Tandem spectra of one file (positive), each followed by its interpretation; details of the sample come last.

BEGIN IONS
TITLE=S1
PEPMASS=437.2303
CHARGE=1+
89.0580 12
95.0858 24 C7H11+
137.1293 13
173.0204 49 C8H6NaO3+
173.0582 43
199.1449 11
292.2592 17
301.1049 100
309.1844 22 C21H25O2+
437.2323 25 C25H34NaO5+ (precursor)
END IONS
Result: Tentative composition C25H34NaO5+. Confidence 0.73. It comes off at 4.7 min.

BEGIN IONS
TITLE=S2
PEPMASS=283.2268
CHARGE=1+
57.0687 100
67.0532 51 C5H7+
69.0685 71
71.0844 75 C5H11+
81.0691 51 C6H9+
83.0849 88 C6H11+
93.0687 56 C7H9+
95.0839 81
97.1001 62 C7H13+
123.1152 52
END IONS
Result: Tentative composition C17H31O3+. This scan alone may not settle the call. Confidence 0.87. It comes off at 4.9 min.

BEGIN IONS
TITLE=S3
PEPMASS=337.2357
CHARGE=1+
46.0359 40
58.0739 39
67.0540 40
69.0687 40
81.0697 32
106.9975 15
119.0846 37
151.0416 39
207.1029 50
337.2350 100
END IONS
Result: Tentative composition C18H34NaO4+. This scan alone may not settle the call. It comes off at 4.9 min.

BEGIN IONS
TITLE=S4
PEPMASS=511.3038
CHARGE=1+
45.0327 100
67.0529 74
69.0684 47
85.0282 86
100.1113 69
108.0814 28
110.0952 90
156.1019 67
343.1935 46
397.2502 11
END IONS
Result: By mass alone: 156.1019 C8H14NO2+, 100.1113 C6H14N+, 85.0282 C4H5O2+, 45.0327 C2H5O+. No formula scored well. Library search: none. It comes off at 5.4 min.

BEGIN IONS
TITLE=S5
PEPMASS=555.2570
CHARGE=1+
57.0695 69 C4H9+
73.0465 100
83.0497 29 C5H7O+
191.0708 20
207.0323 25
208.0334 40 C8H9NaO5+•
219.0994 12 C11H16NaO3+
267.9991 22
281.0512 15
282.0514 31 C16H10O5+•
END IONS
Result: C29H40NaO9+; most likely C29H40O9 as [M+Na]+. No structure assigned. This scan alone may not settle the call. Confidence 0.88. It comes off at 5.4 min.
Candidates for C29H40O9 [M+Na]+, with the chance of each: CC=C(C)C(=O)OC(c1cc(OC)c2c(c1)OCO2)C(C)OC(=O)C(C)=C(C)OC(=O)CCCCCCC (in silico) 0.17; not listed 0.83

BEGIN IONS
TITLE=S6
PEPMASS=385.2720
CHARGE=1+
55.0546 77 C4H7+
69.0693 76 C5H9+
79.0551 49
81.0701 100 C6H9+
97.0648 58 C6H9O+
106.0727 46
119.0849 40 C9H11+
145.1017 49 C11H13+
159.1165 90 C12H15+
237.1487 41 C14H21O3+
END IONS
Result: Ion formula C25H37O3+; adduct and structure open. This scan alone may not settle the call. Confidence 0.92. It comes off at 5.5 min.

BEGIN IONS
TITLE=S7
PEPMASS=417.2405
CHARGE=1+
57.0706 52 C4H9+
67.0543 64 C5H7+
97.1005 70 C7H13+
98.9843 83 H4O4P+
133.1009 46 C10H13+
155.0116 100
157.1598 63
189.1604 77
227.1783 51 C17H23+
263.2342 57
END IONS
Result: Tentative composition C21H38O6P+. This scan alone may not settle the call. Confidence 0.78. It comes off at 5.6 min.

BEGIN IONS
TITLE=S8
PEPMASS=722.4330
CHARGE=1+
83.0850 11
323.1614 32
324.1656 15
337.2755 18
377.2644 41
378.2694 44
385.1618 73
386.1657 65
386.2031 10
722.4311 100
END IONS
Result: By mass alone: 83.0850 C6H11+. No formula scored well. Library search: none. It comes off at 5.9 min.

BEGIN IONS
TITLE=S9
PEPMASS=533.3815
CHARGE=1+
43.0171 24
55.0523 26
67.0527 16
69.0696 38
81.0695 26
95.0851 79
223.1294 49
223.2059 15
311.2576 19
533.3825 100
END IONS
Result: By mass alone: 95.0851 C7H11+, 81.0695 C6H9+, 69.0696 C5H9+, 43.0171 C2H3O+. Ranked ion formulas (unconfirmed): C30H54NaO6+ (score 0.12, explains 57%). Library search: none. It comes off at 5.9 min.

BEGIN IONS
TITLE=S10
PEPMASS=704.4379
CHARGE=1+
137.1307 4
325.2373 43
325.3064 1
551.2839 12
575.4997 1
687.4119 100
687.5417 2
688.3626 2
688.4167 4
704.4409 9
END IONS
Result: No formula scored well. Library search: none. It comes off at 6.1 min.

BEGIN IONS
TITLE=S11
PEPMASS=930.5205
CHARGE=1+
371.1038 7
533.2820 6
544.3262 7 C31H46NO7+
566.3117 10
638.0984 7
654.3618 8
754.4069 13 C37H63NaO14+•
770.4474 14 C43H64NO11+
870.4958 100 C46H73NNaO13+
930.5194 100 C48H77NNaO15+ (precursor)
END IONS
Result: C48H77NNaO15+; most likely C48H77NO15 as [M+Na]+. No structure assigned. Confidence 0.75. It comes off at 6.3 min.
Candidates for C48H77NO15 [M+Na]+, with the chance of each: COC1CC2OC(CC3OC23)CC(OC)C2(CO2)C(OC)CC(OC)C(C)C(C(C)C(OC(C)=O)C(C)CCC(=O)C(C)C(OC)C(C)C=CN(C)C=O)OC(=O)C=CC(C)=CC1O (in silico) 0.04; COC1CC2C=CCC(CC(OC)C3(CO3)C(OC)CC(OC)C(C)C(C(CO)C(OC(C)=O)C(C)CCC(=O)C(C)C(OC)C(C)C=CN(C)C=O)OC(=O)C=CC(C)=CC1O)O2 (in silico) 0.03; COC1CC2C=CCC(CC(OC)C3(CO3)C(OC)C(O)C(OC)C(C)C(C(C)C(OC(C)=O)C(C)CCC(=O)C(C)C(OC)C(C)C=CN(C)C=O)OC(=O)C=CC(C)=CC1O)O2 (in silico) 0.03; COC1CC(OC)C2(CO2)C(OC)CC2CC=CC(CC(OC)C(O)C3OC3(C)C=CC(=O)OC(C(C)C(OC(C)=O)C(C)CCC(=O)C(C)C(OC)C(C)C=CN(C)C=O)C1C)O2 (in silico) 0.03; not listed 0.87

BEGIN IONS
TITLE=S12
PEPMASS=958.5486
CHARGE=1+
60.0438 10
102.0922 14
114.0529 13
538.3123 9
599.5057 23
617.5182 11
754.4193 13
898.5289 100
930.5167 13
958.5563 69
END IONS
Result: Losses from the precursor: C2H4 to 930.5167. By mass alone: 60.0438 C2H6NO+. No formula scored well. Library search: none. It comes off at 6.6 min.

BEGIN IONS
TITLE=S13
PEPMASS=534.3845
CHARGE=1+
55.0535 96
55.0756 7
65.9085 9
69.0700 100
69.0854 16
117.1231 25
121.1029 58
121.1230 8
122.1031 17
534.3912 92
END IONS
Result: By mass alone: 69.0700 C5H9+, 55.0535 C4H7+. No formula scored well. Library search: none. It comes off at 8.0 min.

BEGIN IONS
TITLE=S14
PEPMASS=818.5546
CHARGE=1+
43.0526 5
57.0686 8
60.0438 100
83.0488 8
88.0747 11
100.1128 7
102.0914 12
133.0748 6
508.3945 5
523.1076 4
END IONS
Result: By mass alone: 102.0914 C5H12NO+, 83.0488 C5H7O+, 60.0438 C2H6NO+. No formula scored well. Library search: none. It comes off at 9.7 min.

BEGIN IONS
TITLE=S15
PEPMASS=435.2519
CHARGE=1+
43.0535 14 C3H7+
55.0535 36 C4H7+
67.0536 63 C5H7+
79.0525 14
81.0695 88 C6H9+
83.0837 19
95.0850 30 C7H11+
98.9837 100 H4O4P+
109.1001 18 C8H13+
155.0096 14 C3H8O5P+
END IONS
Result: Tentatively the lipid LPA 18:2 (C21H39O7P, [M+H]+). This scan alone may not settle the call. Confidence 0.69. It comes off at 9.8 min.

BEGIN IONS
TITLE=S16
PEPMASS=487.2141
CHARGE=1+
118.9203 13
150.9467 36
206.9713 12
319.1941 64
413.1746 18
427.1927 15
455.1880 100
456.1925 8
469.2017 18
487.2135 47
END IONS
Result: Losses from the precursor: H2O to 469.2017, CH4O to 455.1880, C2H4O2 to 427.1927. No formula scored well. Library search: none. It comes off at 9.9 min.

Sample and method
Sample origin: Thapsia garganica
Preparation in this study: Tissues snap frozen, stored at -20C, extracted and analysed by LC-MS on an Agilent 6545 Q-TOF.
Dataset: Thapsia Chemical Defense
